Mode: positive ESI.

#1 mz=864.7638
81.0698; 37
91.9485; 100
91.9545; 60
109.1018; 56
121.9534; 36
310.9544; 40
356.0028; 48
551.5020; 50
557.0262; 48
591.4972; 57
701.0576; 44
Ion formula probably C53H102NO7+. The call may need more than this one scan. Much of the strong signal is not assigned to this ion. Eluted at 19.4 min. CE 27.5.

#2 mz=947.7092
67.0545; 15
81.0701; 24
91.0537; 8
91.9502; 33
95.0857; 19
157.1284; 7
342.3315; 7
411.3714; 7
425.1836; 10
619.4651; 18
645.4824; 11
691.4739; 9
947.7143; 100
Ion formula C61H96NaO6+; adduct and structure open. Class: Glycerolipids. This ion alone may not settle the call. Eluted at 19.3 min. CE 27.5.
Annotated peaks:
- 67.0545: C5H7+
- 81.0701: C6H9+
- 91.0537: C7H7+
- 95.0857: C7H11+
- 645.4824: C41H66NaO4+
- 691.4739: C45H64NaO4+
- 947.7143: C61H96NaO6+ (precursor)

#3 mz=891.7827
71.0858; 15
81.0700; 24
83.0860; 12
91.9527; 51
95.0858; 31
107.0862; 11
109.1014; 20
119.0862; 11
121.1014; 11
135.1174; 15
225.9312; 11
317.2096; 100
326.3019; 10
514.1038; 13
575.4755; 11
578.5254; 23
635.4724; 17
Ion formula probably C55H104NO7+. The spectrum may be mixed. Eluted at 19.3 min. CE 27.5.

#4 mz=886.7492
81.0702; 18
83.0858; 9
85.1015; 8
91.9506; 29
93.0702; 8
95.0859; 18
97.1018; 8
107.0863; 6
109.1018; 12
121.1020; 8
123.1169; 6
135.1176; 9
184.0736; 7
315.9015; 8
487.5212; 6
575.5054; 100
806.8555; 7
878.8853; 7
Ion formula probably C55H100NO7+. Eluted at 19.3 min. CE 27.5.
Annotated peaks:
- 81.0702: C6H9+
- 83.0858: C6H11+
- 85.1015: C6H13+
- 93.0702: C7H9+
- 95.0859: C7H11+
- 97.1018: C7H13+
- 107.0863: C8H11+
- 109.1018: C8H13+
- 121.1020: C9H13+
- 123.1169: C9H15+
- 135.1176: C10H15+
- 487.5212: C35H67+
- 575.5054: C37H67O4+

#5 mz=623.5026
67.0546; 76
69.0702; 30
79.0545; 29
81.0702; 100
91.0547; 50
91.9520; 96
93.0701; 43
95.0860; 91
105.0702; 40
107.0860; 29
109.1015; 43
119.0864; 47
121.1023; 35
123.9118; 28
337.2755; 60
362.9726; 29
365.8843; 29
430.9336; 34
Ion formula probably C41H67O4+. Eluted at 19.3 min. CE 27.5.
Annotated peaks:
- 67.0546: C5H7+
- 69.0702: C5H9+
- 79.0545: C6H7+
- 81.0702: C6H9+
- 91.0547: C7H7+
- 93.0701: C7H9+
- 95.0860: C7H11+
- 105.0702: C8H9+
- 107.0860: C8H11+
- 109.1015: C8H13+
- 119.0864: C9H11+
- 121.1023: C9H13+
- 337.2755: C21H37O3+

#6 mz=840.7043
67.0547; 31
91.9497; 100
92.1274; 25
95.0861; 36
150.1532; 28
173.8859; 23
Ion formula probably C53H94NO6+. A better scan would help confirm this. Much of the strong signal is not assigned to this ion. Eluted at 19.4 min. CE 27.5.

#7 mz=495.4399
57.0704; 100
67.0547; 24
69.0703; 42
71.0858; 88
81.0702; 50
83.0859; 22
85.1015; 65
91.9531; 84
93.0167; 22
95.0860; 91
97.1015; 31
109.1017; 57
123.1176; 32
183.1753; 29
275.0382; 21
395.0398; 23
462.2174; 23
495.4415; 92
Ion formula probably C31H59O4+. Eluted at 19.4 min. CE 27.5.
Annotated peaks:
- 57.0704: C4H9+
- 67.0547: C5H7+
- 69.0703: C5H9+
- 71.0858: C5H11+
- 81.0702: C6H9+
- 83.0859: C6H11+
- 85.1015: C6H13+
- 95.0860: C7H11+
- 97.1015: C7H13+
- 109.1017: C8H13+
- 123.1176: C9H15+
- 183.1753: C12H23O+
- 495.4415: C31H59O4+ (precursor)

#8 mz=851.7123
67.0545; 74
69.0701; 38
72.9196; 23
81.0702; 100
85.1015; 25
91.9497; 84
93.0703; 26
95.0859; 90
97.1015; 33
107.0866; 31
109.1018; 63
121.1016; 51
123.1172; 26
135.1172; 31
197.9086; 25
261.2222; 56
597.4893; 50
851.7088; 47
Ion C53H96NaO6+, likely [M+Na]+ of C53H96O6; structure open. Class: Glycerolipids. Eluted at 19.3 min. CE 27.5.
Annotated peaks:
- 67.0545: C5H7+
- 69.0701: C5H9+
- 81.0702: C6H9+
- 85.1015: C6H13+
- 93.0703: C7H9+
- 95.0859: C7H11+
- 97.1015: C7H13+
- 107.0866: C8H11+
- 109.1018: C8H13+
- 121.1016: C9H13+
- 123.1172: C9H15+
- 135.1172: C10H15+
- 261.2222: C18H29O+
- 851.7088: C53H96NaO6+ (precursor)

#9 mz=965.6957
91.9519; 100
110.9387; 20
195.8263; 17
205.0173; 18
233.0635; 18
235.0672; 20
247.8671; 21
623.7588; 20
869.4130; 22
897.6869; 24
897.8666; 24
Ion formula C61H98KO6+; adduct and structure open. This ion alone may not settle the call. Much of the strong signal is not assigned to this ion. Eluted at 19.4 min. CE 27.5.

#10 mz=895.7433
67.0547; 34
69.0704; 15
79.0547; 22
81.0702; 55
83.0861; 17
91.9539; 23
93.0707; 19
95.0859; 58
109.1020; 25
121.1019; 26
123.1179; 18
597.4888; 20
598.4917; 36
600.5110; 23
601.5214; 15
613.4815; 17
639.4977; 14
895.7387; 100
Ion formula probably C55H100NaO7+. Eluted at 19.3 min. CE 27.5.
Annotated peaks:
- 67.0547: C5H7+
- 69.0704: C5H9+
- 79.0547: C6H7+
- 81.0702: C6H9+
- 83.0861: C6H11+
- 93.0707: C7H9+
- 95.0859: C7H11+
- 109.1020: C8H13+
- 121.1019: C9H13+
- 123.1179: C9H15+
- 639.4977: C39H68NaO5+
- 895.7387: C55H100NaO7+ (precursor)

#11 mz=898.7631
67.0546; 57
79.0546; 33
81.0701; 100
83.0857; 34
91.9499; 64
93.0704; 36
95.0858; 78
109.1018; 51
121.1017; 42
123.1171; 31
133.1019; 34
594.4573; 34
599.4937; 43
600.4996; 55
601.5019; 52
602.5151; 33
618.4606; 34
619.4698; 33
Low-mass fragments fit 133.1019 C10H13+, 123.1171 C9H15+, 121.1017 C9H13+, 109.1018 C8H13+, 95.0858 C7H11+, 93.0704 C7H9+, 83.0857 C6H11+, 81.0701 C6H9+, 79.0546 C6H7+, 67.0546 C5H7+. The spectrum may be mixed. Eluted at 19.3 min. CE 27.5.

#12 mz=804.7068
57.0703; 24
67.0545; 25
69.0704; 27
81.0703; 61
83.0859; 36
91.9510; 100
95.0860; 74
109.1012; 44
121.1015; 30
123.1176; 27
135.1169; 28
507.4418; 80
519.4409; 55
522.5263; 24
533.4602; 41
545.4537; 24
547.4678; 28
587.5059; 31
Ion formula C50H94NO6+; adduct and structure open. Class: Glycerolipids. Eluted at 19.3 min. CE 27.5.
Annotated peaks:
- 57.0703: C4H9+
- 67.0545: C5H7+
- 69.0704: C5H9+
- 81.0703: C6H9+
- 83.0859: C6H11+
- 95.0860: C7H11+
- 109.1012: C8H13+
- 121.1015: C9H13+
- 123.1176: C9H15+
- 135.1169: C10H15+
- 507.4418: C32H59O4+
- 519.4409: C33H59O4+
- 522.5263: C34H68NO2+
- 533.4602: C34H61O4+
- 545.4537: C35H61O4+
- 587.5059: C38H67O4+

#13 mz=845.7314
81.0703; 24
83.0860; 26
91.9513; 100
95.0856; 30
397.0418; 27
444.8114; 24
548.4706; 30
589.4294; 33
Ion formula probably C52H97N2O6+. This ion alone may not settle the call. The spectrum may be mixed. Eluted at 19.3 min. CE 27.5.

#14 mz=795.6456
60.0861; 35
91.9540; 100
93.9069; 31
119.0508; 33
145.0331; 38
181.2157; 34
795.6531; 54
Ion formula C49H88NaO6+; adduct and structure open. A better scan would help confirm this. Much of the strong signal is not assigned to this ion. Eluted at 19.4 min. CE 27.5.

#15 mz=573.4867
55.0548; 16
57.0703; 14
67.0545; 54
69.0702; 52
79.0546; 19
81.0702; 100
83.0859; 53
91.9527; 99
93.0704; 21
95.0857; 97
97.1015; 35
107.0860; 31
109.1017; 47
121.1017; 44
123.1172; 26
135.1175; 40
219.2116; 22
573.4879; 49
Low-mass fragments fit 135.1175 C10H15+, 123.1172 C9H15+, 121.1017 C9H13+, 109.1017 C8H13+, 107.0860 C8H11+, 97.1015 C7H13+, 95.0857 C7H11+, 93.0704 C7H9+, 83.0859 C6H11+, 81.0702 C6H9+, 79.0546 C6H7+, 69.0702 C5H9+, 67.0545 C5H7+, 57.0703 C4H9+, 55.0548 C4H7+. Eluted at 19.4 min. CE 27.5.

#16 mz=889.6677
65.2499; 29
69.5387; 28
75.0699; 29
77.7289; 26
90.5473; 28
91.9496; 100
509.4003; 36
Ion formula probably C55H94KO6+. This ion alone may not settle the call. Much of the strong signal is not assigned to this ion. Eluted at 19.3 min. CE 27.5.

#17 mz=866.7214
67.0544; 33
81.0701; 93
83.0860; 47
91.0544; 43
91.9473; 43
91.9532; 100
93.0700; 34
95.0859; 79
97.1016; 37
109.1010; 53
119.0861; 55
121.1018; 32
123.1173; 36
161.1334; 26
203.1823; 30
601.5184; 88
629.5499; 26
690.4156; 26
Ion formula probably C55H96NO6+. Eluted at 19.4 min. CE 27.5.
Annotated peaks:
- 67.0544: C5H7+
- 81.0701: C6H9+
- 83.0860: C6H11+
- 91.0544: C7H7+
- 93.0700: C7H9+
- 95.0859: C7H11+
- 97.1016: C7H13+
- 109.1010: C8H13+
- 119.0861: C9H11+
- 121.1018: C9H13+
- 123.1173: C9H15+
- 161.1334: C12H17+
- 601.5184: C39H69O4+
- 629.5499: C41H73O4+

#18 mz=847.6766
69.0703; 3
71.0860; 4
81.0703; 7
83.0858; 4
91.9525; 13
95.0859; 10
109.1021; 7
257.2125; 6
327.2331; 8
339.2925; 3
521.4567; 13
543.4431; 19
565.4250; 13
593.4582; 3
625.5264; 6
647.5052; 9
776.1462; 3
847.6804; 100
Ion C53H92NaO6+, likely [M+Na]+ of C53H92O6; structure open. Eluted at 19.4 min. CE 27.5.
Annotated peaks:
- 69.0703: C5H9+
- 71.0860: C5H11+
- 81.0703: C6H9+
- 83.0858: C6H11+
- 95.0859: C7H11+
- 109.1021: C8H13+
- 257.2125: C15H29O3+
- 339.2925: C21H39O3+
- 625.5264: C41H69O4+
- 647.5052: C41H68NaO4+
- 847.6804: C53H92NaO6+ (precursor)

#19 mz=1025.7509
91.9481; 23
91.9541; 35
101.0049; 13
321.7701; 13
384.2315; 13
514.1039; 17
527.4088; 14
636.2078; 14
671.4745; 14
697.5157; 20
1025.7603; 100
Ion formula C67H102NaO6+; adduct and structure open. This ion alone may not settle the call. Eluted at 19.4 min. CE 27.5.

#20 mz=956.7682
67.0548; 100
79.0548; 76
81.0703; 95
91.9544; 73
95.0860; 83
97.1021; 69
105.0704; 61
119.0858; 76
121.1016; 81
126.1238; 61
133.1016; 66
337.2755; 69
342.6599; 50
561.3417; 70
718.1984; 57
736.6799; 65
Ion formula probably C62H102NO6+. A better scan would help confirm this. Eluted at 19.3 min. CE 27.5.
Annotated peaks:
- 67.0548: C5H7+
- 79.0548: C6H7+
- 81.0703: C6H9+
- 95.0860: C7H11+
- 97.1021: C7H13+
- 105.0704: C8H9+
- 119.0858: C9H11+
- 121.1016: C9H13+
- 133.1016: C10H13+
- 337.2755: C21H37O3+

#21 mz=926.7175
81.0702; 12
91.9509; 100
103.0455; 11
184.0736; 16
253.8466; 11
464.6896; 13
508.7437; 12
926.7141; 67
Ion formula probably C51H102NNaO9P+. This ion alone may not settle the call. Much of the strong signal is not assigned to this ion. Eluted at 19.4 min. CE 27.5.

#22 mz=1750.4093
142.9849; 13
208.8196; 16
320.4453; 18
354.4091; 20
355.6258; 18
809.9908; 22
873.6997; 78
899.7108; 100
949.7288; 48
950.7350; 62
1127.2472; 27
Ion formula probably C114H189O12+. This ion alone may not settle the call. Much of the strong signal is not assigned to this ion. Eluted at 19.4 min. CE 27.5.

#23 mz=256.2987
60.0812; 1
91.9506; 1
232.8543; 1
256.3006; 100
Ion formula probably C17H38N+. Eluted at 19.3 min. CE 27.5.

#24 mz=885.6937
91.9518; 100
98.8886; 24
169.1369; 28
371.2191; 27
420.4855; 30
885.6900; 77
Ion formula probably C56H94NaO6+. This ion alone may not settle the call. Much of the strong signal is not assigned to this ion. Eluted at 19.4 min. CE 27.5.

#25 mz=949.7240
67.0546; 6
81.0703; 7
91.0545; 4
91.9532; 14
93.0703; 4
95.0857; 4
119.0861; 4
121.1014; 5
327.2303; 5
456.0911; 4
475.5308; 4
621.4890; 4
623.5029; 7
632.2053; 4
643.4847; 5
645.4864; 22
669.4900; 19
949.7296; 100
Ion C61H98NaO6+, likely [M+Na]+ of C61H98O6; structure open. Class: Glycerolipids. Eluted at 19.3 min. CE 27.5.
Annotated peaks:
- 67.0546: C5H7+
- 81.0703: C6H9+
- 91.0545: C7H7+
- 93.0703: C7H9+
- 95.0857: C7H11+
- 119.0861: C9H11+
- 121.1014: C9H13+
- 643.4847: C45H64NaO+
- 949.7296: C61H98NaO6+ (precursor)

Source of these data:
Acquired on: Thermo Q Exactive Orbitrap
Study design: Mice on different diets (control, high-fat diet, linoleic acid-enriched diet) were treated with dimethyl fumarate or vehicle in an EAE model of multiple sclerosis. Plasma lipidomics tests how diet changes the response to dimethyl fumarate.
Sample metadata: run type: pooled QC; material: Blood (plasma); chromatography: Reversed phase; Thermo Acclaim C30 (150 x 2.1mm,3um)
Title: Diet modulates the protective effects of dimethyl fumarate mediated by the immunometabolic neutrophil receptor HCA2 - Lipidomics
